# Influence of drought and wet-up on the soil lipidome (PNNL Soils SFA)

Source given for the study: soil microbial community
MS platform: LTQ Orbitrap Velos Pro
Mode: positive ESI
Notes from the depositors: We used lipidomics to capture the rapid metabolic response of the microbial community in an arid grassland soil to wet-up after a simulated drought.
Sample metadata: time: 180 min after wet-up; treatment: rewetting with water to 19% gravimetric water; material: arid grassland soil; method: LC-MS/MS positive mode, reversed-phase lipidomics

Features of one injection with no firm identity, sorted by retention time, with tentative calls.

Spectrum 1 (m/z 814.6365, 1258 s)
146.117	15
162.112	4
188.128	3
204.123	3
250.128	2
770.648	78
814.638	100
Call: Precursor loses CO2 to 770.648. Low-mass fragments fit 146.117 C7H16NO2+. No confident formula. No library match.

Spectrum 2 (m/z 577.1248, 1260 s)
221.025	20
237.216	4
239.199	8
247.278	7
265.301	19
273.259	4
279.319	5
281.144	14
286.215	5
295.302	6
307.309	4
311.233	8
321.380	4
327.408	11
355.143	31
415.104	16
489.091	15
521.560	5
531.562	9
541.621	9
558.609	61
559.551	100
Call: Likely siloxane background ion. A better scan would help confirm this.

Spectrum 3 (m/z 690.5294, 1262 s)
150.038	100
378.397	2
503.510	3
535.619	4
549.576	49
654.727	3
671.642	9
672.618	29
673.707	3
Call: Likely inorganic or metal-containing ion.

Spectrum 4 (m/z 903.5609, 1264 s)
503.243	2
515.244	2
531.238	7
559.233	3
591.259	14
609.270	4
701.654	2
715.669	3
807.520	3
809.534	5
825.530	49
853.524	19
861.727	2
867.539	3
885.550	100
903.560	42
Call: C55H75N4O7+; most likely C55H74N4O7 as [M+H]+. No structure assigned. Class: Tetrapyrroles and derivatives.
Peak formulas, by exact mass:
903.560 C55H75N4O7+ precursor
885.550 C55H73N4O6+ loss of H2O
853.524 C54H69N4O5+ loss of CH6O2
825.530 C53H69N4O4+ loss of C2H6O3
591.259 C35H35N4O5+

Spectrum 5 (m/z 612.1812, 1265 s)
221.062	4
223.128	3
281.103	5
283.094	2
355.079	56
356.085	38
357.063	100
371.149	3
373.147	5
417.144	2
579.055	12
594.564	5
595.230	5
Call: Likely siloxane background ion. A better scan would help confirm this.

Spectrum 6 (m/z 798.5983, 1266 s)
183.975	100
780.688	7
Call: Best ion formula, uncertain: C45H85NO8P+. A better scan would help confirm this. Some main peaks are unassigned, so the spectrum may be mixed.

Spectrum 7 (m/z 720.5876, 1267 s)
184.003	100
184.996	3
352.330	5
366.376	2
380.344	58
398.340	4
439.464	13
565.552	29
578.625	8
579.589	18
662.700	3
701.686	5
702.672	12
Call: Best ion formula, uncertain: C40H83NO7P+.

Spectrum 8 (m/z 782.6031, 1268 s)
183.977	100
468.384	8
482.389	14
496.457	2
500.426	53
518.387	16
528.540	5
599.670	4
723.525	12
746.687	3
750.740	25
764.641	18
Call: Best ion formula, uncertain: C45H85NO7P+. A better scan would help confirm this.

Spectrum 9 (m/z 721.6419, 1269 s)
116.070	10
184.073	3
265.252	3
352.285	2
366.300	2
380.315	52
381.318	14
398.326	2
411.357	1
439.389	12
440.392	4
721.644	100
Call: Low-mass fragments fit 116.070 C5H10NO2+. Candidate ion formulas, none certain: C44H85N2O5+, score 0.14. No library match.

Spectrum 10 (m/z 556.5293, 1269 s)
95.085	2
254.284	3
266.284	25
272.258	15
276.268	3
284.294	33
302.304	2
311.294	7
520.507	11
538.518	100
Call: Likely the lipid Cer 34:0;O3 (C34H69NO4, [M+H]+).
Peak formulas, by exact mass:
538.518 C34H68NO3+ loss of H2O
520.507 C34H66NO2+ loss of 2 H2O
311.294 C20H39O2+
284.294 C18H38NO+
272.258 C16H34NO2+
266.284 C18H36N+

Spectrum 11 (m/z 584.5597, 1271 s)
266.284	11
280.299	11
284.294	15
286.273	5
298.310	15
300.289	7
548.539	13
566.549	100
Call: A weak lead: Cer 36:0;O3, C36H73NO4, [M+H]+.
Peak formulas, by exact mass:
566.549 C36H72NO3+ loss of H2O
548.539 C36H70NO2+ loss of 2 H2O
300.289 C18H38NO2+
298.310 C19H40NO+
286.273 C17H36NO2+
284.294 C18H38NO+
280.299 C19H38N+
266.284 C18H36N+

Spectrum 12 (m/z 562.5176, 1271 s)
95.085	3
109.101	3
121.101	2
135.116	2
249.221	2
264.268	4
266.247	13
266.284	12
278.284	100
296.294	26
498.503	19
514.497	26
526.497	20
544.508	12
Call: A weak lead: Cer 36:3;O2, C36H67NO3, [M+H]+.
Peak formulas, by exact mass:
544.508 C36H66NO2+ loss of H2O
526.497 C36H64NO+ loss of 2 H2O
514.497 C35H64NO+ loss of CH4O2
498.503 C35H64N+ loss of CH2O2 + H2O
296.294 C19H38NO+
278.284 C19H36N+
266.284 C18H36N+
266.247 C17H32NO+
264.268 C18H34N+

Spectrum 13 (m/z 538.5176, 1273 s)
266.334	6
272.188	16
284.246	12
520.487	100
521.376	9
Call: Best ion formula, uncertain: C34H68NO3+. A better scan would help confirm this.

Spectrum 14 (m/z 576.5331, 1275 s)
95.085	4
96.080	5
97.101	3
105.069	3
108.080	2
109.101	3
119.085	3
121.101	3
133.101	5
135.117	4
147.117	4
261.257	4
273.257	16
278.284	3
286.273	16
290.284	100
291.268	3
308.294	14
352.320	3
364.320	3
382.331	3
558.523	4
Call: Likely the lipid Cer 37:3;O2 (C37H69NO3, [M+H]+).
Peak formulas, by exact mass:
308.294 C20H38NO+
290.284 C20H36N+
286.273 C17H36NO2+
273.257 C20H33+
147.117 C11H15+
133.101 C10H13+
96.080 C6H10N+

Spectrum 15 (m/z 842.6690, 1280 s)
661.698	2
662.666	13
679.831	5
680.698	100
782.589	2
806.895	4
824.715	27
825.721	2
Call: Best ion formula, uncertain: C48H92NO10+. A better scan would help confirm this.

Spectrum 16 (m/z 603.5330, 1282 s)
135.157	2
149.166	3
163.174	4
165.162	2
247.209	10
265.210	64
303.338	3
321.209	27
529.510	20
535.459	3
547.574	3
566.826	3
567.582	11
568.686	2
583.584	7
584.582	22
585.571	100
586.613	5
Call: Best ion formula, uncertain: C39H71O4+. Some main peaks are unassigned, so the spectrum may be mixed.

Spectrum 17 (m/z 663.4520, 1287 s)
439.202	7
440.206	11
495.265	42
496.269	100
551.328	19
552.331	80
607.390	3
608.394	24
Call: Composition C42H64O4P+; not identified further.

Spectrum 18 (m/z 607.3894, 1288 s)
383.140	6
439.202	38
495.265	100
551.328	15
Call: C38H56O4P+; most likely C38H55O4P as [M+H]+. No structure assigned. Class: Organic phosphoric acids and derivatives.
Peak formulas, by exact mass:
551.328 C34H48O4P+ loss of C4H8
495.265 C30H40O4P+
439.202 C26H32O4P+
383.140 C22H24O4P+
Ranked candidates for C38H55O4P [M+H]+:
CC(C)(C)c1ccc(OP(=O)(Oc2ccc(C(C)(C)C)cc2C(C)(C)C)Oc2ccc(C(C)(C)C)cc2C(C)(C)C)cc1 (in silico) 16%
(2-tert-butylphenyl) bis(2,4-ditert-butylphenyl) phosphate, CC(C)(C)c1ccc(OP(=O)(Oc2ccccc2C(C)(C)C)Oc2ccc(C(C)(C)C)cc2C(C)(C)C)c(C(C)(C)C)c1 4%
not listed 80%

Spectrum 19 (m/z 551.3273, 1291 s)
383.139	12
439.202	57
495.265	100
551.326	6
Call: C34H48O4P+; most likely C34H47O4P as [M+H]+. No structure assigned.
Peak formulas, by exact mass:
551.326 C34H48O4P+ precursor
495.265 C30H40O4P+ loss of C4H8
439.202 C26H32O4P+
383.139 C22H24O4P+
Ranked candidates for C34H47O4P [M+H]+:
bis(2,4-ditert-butylphenyl) phenyl phosphate, CC(C)(C)c1ccc(OP(=O)(Oc2ccccc2)Oc2ccc(C(C)(C)C)cc2C(C)(C)C)c(C(C)(C)C)c1 28%
CC(C)(C)c1ccc(OP(=O)(Oc2ccc(C(C)(C)C)cc2)Oc2ccc(C(C)(C)C)cc2C(C)(C)C)cc1 (in silico) 3%
not listed 69%

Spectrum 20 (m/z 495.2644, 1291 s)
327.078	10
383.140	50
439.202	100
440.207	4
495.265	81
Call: [M+H]+ of C30H39O4P; best candidate, uncertain: tris(4-tert-butylphenyl) phosphate, CC(C)(C)c1ccc(OP(=O)(Oc2ccc(C(C)(C)C)cc2)Oc2ccc(C(C)(C)C)cc2)cc1. Class: Organic phosphoric acids and derivatives.
Peak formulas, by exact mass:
495.265 C30H40O4P+ precursor
439.202 C26H32O4P+ loss of C4H8
383.140 C22H24O4P+
327.078 C18H16O4P+
Ranked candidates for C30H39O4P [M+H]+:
tris(4-tert-butylphenyl) phosphate, CC(C)(C)c1ccc(OP(=O)(Oc2ccc(C(C)(C)C)cc2)Oc2ccc(C(C)(C)C)cc2)cc1 54%
Tris(tert-butylphenyl) phosphate, CC(C)(C)c1ccccc1OP(=O)(Oc1ccccc1C(C)(C)C)Oc1ccccc1C(C)(C)C 9%
tris[4-(2-methylpropyl)phenyl] phosphate, CC(C)Cc1ccc(OP(=O)(Oc2ccc(CC(C)C)cc2)Oc2ccc(CC(C)C)cc2)cc1 6%
not listed 31%

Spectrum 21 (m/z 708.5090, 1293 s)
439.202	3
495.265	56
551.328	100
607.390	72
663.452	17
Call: Precursor loses C2H7N to 663.452. Candidate ion formulas, none certain: C44H71NO4P+, score 0.16. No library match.

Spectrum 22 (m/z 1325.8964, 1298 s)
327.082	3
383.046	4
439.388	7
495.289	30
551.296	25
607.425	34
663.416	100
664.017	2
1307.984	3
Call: Composition C84H127O8P2+; not identified further. Another ion of the same compound would help confirm this. Some main peaks are unassigned, so the spectrum may be mixed.
